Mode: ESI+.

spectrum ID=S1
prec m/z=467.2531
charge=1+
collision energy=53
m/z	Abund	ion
51.917	0.05
67.054	0.06	C5H7+
70.065	0.13	C4H8N+
80.050	0.04	C5H6N+
84.081	0.22	C5H10N+
86.097	0.08	C5H12N+
110.072	0.04	C5H8N3+
124.063	0.04	C6H8N2O+•
125.071	0.05	C6H9N2O+
130.087	0.04	C6H12NO2+
163.087	0.05	C9H11N2O+
191.118	0.06	C11H15N2O+
226.069	0.06	C8H10N4O4+•
318.218	0.08	C18H28N3O2+
362.208	0.15	C19H28N3O4+
363.211	0.04
425.240	0.06	C20H33N4O6+
467.252	1.00	precursor
$$$$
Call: Best ion formula, uncertain: C22H35N4O7+. (p = 0.66). Elutes at 632 s.
Candidates for C22H34N4O7 [M+H]+, with the chance of each: 0.11 CC(=O)NC(CCCCN=c1ccn(CCCCC(NC(C)=O)C(=O)O)c(C)c1O)C(=O)O; 0.89 something else

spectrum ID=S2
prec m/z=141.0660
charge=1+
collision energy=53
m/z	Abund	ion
68.050	0.07	C4H6N+
81.045	0.64	C4H5N2+
82.048	0.03
95.061	0.23	C5H7N2+
96.045	0.14	C5H6NO+
123.055	1.00	C6H7N2O+
124.059	0.07
141.066	0.20	precursor
$$$$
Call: Tentatively imidazole propionate, O=C(O)CCc1c[nH]cn1 (C6H8N2O2, [M+H]+). Likely class: Azoles. (p = 0.53). Elutes at 630 s.
Candidates for C6H8N2O2 [M+H]+, with the chance of each: 0.53 imidazole propionate, O=C(O)CCc1c[nH]cn1; 0.05 2-(1,2-dihydropyrazin-2-yl)acetic acid, O=C(O)CC1C=NC=CN1; 0.42 something else

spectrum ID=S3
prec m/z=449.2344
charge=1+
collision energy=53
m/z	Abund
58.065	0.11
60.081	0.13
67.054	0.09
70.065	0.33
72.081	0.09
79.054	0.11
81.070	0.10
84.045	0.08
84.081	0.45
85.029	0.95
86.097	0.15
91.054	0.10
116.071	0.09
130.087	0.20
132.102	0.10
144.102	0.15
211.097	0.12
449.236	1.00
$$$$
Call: Low-mass fragments fit 144.102 C7H14NO2+, 132.102 C6H14NO2+, 130.087 C6H12NO2+, 116.071 C5H10NO2+, 91.054 C7H7+, 86.097 C5H12N+, 85.029 C4H5O2+, 84.081 C5H10N+, 84.045 C4H6NO+, 81.070 C6H9+, 79.054 C6H7+, 72.081 C4H10N+, 70.065 C4H8N+, 67.054 C5H7+, 60.081 C3H10N+, 58.065 C3H8N+. Elutes at 632 s.

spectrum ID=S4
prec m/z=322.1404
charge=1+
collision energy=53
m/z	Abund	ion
68.050	0.24	C4H6N+
70.065	0.26	C4H8N+
80.050	0.14	C5H6N+
84.045	0.19	C4H6NO+
84.081	0.40	C5H10N+
86.096	0.20	C5H12N+
114.055	0.22	C5H8NO2+
120.081	0.14	C8H10N+
132.102	0.18	C6H14NO2+
142.050	0.36	C6H8NO3+
232.109	0.18	C12H14N3O2+
244.108	0.34	C13H14N3O2+
262.119	1.00	C13H16N3O3+
263.122	0.18
286.120	0.18	C15H16N3O3+
304.131	0.31
305.112	0.53
322.139	0.71	precursor
$$$$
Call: Best ion formula, uncertain: C15H20N3O5+. (p = 0.90). Elutes at 632 s.

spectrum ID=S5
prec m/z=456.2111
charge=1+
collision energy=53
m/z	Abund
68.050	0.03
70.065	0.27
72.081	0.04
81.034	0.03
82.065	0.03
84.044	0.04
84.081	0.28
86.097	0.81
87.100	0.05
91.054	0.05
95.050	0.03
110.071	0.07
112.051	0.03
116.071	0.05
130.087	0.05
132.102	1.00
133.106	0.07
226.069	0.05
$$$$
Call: Ranked ion formulas (unconfirmed): C22H31N3NaO6+ 0.18. Low-mass fragments fit 132.102 C6H14NO2+, 130.087 C6H12NO2+, 110.071 C5H8N3+, 86.097 C5H12N+, 84.081 C5H10N+, 70.065 C4H8N+. Elutes at 632 s.

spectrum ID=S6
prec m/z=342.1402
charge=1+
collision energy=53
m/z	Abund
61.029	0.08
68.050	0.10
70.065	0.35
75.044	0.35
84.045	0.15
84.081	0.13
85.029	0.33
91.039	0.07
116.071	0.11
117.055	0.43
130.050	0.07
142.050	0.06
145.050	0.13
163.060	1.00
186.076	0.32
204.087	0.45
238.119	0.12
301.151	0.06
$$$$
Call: Low-mass fragments fit 163.060 C6H11O5+, 145.050 C6H9O4+, 142.050 C6H8NO3+, 130.050 C5H8NO3+, 117.055 C5H9O3+, 116.071 C5H10NO2+, 91.039 C3H7O3+, 85.029 C4H5O2+, 84.081 C5H10N+, 84.045 C4H6NO+, 75.044 C3H7O2+, 70.065 C4H8N+, 68.050 C4H6N+, 61.029 C2H5O2+. Elutes at 631 s.

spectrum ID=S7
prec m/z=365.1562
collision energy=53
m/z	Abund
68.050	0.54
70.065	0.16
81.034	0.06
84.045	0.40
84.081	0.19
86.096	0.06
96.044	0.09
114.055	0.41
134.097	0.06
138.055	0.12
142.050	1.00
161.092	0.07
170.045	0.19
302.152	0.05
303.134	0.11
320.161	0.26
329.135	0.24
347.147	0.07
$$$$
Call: Mass differences fit 2 H2O to 329.135. Low-mass fragments fit 170.045 C7H8NO4+, 161.092 C6H13N2O3+, 142.050 C6H8NO3+, 138.055 C7H8NO2+, 134.097 C9H12N+, 114.055 C5H8NO2+, 96.044 C5H6NO+, 86.096 C5H12N+, 84.081 C5H10N+, 84.045 C4H6NO+, 81.034 C5H5O+, 70.065 C4H8N+, 68.050 C4H6N+. Elutes at 631 s.

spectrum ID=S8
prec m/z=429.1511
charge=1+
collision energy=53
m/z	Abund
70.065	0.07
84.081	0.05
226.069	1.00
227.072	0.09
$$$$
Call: Low-mass fragments fit 70.065 C4H8N+. Elutes at 632 s.

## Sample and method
Organism listed for the study: Mus musculus
Mass spectrometer: Thermo Q Exactive Orbitrap
This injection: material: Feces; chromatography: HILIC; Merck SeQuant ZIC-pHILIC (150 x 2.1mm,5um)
Title: Human to mouse microbiota transfer model demonstrates disease-modifying effects of the short-chain fatty acid biotherapy modified microbiota
Repository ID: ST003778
